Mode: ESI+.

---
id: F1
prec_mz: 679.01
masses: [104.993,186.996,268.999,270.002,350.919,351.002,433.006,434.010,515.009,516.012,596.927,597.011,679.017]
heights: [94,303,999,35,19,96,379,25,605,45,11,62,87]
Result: Probably not a sample metabolite as such: salt cluster ion, C16H24O16Na9+. Confidence 0.87. Eluted at 15.6 min.

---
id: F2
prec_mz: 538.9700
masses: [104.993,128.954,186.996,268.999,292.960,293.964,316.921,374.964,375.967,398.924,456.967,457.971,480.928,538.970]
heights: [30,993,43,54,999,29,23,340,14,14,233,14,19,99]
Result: Reads as inorganic or metal-containing ion. Confidence 0.80. Eluted at 15.6 min.

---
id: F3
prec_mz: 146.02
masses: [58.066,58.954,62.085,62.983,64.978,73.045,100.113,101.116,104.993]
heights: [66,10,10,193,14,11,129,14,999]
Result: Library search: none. Formula: undetermined. Eluted at 15.6 min.

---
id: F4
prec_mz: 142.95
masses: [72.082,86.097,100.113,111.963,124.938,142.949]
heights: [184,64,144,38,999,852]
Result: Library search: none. Formula: undetermined. Eluted at 15.7 min.

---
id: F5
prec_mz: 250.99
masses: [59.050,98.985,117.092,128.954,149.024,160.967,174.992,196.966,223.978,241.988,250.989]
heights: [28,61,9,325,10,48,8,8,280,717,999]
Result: Reads as inorganic or metal-containing ion. Confidence 0.80. Eluted at 15.7 min.

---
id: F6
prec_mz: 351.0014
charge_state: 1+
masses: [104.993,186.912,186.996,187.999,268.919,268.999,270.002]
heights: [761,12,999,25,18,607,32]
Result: Probably not a sample metabolite as such: salt cluster ion, C8H12O8Na5+. Confidence 0.88. Eluted at 15.7 min.

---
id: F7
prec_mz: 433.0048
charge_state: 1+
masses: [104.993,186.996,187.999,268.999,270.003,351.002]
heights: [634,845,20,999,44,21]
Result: Probably not a sample metabolite as such: salt cluster ion, C10H15O10Na6+. Confidence 0.83. Eluted at 15.7 min.

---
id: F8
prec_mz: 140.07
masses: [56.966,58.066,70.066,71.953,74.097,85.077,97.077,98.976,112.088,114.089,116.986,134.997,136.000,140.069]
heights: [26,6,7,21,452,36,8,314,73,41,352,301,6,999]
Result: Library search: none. Formula: undetermined. Eluted at 15.8 min.

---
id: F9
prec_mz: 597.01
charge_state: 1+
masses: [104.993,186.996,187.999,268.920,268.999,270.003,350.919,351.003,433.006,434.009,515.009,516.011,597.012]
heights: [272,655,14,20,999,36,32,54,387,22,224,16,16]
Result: Probably not a sample metabolite as such: salt cluster ion, C14H21O14Na8+. Confidence 0.87. Eluted at 15.8 min.

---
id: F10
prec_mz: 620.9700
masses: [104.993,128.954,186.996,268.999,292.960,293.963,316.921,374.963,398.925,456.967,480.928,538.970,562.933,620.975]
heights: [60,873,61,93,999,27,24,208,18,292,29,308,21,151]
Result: Reads as inorganic or metal-containing ion. Confidence 0.80. Eluted at 15.8 min.

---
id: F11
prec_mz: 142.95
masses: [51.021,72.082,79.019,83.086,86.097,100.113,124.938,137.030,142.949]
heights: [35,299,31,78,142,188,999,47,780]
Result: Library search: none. Formula: undetermined. Eluted at 15.9 min.

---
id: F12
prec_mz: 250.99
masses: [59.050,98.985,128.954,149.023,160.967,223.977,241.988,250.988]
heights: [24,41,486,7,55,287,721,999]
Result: Reads as inorganic or metal-containing ion. Confidence 0.80. Eluted at 15.9 min.

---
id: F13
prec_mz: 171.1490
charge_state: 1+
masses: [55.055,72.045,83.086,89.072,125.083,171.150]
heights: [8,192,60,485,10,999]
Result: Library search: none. Formula: undetermined. Fragments with one fitting formula: 89.072 C3H9N2O+, 83.086 C6H11+, 72.045 C3H6NO+. Eluted at 15.9 min.

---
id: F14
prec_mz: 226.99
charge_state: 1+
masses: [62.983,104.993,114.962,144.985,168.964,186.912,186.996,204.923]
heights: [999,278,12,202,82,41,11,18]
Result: Reads as inorganic or metal-containing ion. Confidence 0.80. Eluted at 15.9 min.

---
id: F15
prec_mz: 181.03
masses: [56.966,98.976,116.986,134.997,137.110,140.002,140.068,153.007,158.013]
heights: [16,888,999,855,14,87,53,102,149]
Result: Probably not a sample metabolite as such: calcium adduct ion, CaC9H10Na+. Confidence 0.95. Eluted at 15.9 min.

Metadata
Sample origin: Avena barbata
Mass spectrometer: Q Exactive
Preparation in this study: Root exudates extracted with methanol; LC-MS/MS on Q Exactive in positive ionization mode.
Material: root exudate
Method: positive mode, MS/MS, Q Exactive
Time: 3 weeks
Setting: hydroponic culture
Extract: methanol
Title: Avena barbata exudates at different growth stages
Tags: Plant exudates, LCMS, Avena
